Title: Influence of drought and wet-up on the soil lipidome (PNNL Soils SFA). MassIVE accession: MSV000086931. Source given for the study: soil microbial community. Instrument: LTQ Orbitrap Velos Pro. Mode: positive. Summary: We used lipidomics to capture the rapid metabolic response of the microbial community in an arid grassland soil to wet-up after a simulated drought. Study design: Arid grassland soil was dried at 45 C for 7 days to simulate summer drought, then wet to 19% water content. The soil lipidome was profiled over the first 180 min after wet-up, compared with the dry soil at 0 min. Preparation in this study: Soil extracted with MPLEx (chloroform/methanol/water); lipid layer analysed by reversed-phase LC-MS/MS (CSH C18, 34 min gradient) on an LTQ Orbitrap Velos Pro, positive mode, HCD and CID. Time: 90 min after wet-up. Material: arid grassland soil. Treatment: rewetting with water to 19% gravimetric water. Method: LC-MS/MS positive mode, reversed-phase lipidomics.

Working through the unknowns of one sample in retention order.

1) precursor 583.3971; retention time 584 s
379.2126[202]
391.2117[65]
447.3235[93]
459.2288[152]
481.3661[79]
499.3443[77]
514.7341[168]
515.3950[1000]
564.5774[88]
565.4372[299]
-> The ion is C36H55O6+. This scan alone may not settle the call. Some main peaks are unassigned, so the spectrum may be mixed.

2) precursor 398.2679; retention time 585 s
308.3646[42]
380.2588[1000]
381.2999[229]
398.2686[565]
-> Likely formula C25H35NO3 ([M+H]+, ion C25H36NO3+). This scan alone may not settle the call. Estimated probability 0.91.
Assigned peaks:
380.2588 C25H34NO2+ loss of H2O
398.2686 precursor

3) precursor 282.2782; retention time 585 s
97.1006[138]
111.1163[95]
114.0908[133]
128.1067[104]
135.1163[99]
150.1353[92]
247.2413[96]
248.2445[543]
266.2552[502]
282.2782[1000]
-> The ion is C18H36NO+.

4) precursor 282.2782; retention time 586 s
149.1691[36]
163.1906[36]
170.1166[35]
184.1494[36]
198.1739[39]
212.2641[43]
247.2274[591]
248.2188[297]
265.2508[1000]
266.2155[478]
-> The ion is C18H36NO+.

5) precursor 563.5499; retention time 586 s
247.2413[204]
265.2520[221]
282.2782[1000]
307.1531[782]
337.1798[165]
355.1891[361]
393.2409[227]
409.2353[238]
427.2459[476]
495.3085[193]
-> The ion is C36H71N2O2+. This scan alone may not settle the call.

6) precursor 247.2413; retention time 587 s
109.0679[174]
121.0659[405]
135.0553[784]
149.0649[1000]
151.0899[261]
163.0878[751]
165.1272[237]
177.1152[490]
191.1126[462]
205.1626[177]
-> The ion is C18H31+. This scan alone may not settle the call. Some main peaks are unassigned, so the spectrum may be mixed.

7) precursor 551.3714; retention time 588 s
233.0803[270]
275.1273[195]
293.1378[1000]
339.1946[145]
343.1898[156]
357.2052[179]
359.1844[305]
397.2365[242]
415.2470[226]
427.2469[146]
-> Ion formula probably C35H51O5+. Estimated probability 0.76.
Assigned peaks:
233.0803 C13H13O4+
275.1273 C16H19O4+
293.1378 C16H21O5+
339.1946 C22H27O3+
343.1898 C21H27O4+
357.2052 C22H29O4+
359.1844 C21H27O5+
397.2365 C25H33O4+
415.2470 C25H35O5+
427.2469 C26H35O5+

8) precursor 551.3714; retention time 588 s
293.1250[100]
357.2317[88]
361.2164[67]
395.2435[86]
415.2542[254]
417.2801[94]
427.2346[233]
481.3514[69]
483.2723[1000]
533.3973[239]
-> Ion formula probably C35H51O5+. This scan alone may not settle the call. Some main peaks are unassigned, so the spectrum may be mixed.

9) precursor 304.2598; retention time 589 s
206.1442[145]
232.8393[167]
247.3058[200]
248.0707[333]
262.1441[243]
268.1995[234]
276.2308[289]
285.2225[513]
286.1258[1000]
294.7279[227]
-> The ion is C18H35NNaO+. This ion alone may not settle the call. Some main peaks are unassigned, so the spectrum may be mixed.

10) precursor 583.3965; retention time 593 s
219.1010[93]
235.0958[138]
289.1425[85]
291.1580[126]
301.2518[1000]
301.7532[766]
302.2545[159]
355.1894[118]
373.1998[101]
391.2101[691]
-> Ion formula probably C36H55O6+. This scan alone may not settle the call. Estimated probability 0.71.
Assigned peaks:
219.1010 C13H15O3+
235.0958 C13H15O4+
289.1425 C17H21O4+
291.1580 C17H23O4+
301.2518 C21H33O+
355.1894 C22H27O4+
373.1998 C22H29O5+
391.2101 C22H31O6+

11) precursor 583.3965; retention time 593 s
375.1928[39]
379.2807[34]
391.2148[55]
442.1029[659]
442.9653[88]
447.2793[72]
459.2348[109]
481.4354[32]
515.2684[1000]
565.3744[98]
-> The ion is C36H55O6+. This scan alone may not settle the call. Some main peaks are unassigned, so the spectrum may be mixed.

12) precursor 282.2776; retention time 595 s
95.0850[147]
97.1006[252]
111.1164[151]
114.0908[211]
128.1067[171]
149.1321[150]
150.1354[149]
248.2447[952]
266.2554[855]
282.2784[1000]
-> The ion is C18H36NO+. Some main peaks are unassigned, so the spectrum may be mixed.

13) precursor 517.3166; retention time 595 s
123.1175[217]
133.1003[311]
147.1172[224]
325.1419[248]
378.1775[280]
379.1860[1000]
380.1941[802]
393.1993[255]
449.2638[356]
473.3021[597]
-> Fragments with one fitting formula: 133.1003 C10H13+. Formula: undetermined. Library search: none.

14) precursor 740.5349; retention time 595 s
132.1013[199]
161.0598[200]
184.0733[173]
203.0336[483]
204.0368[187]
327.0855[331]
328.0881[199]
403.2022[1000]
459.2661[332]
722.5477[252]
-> Fragments with one fitting formula: 132.1013 C6H14NO2+. Formula: undetermined. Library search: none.

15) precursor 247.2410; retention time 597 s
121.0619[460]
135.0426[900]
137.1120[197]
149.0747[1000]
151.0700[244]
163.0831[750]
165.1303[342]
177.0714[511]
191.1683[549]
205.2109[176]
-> The ion is C18H31+. This scan alone may not settle the call. Some main peaks are unassigned, so the spectrum may be mixed.
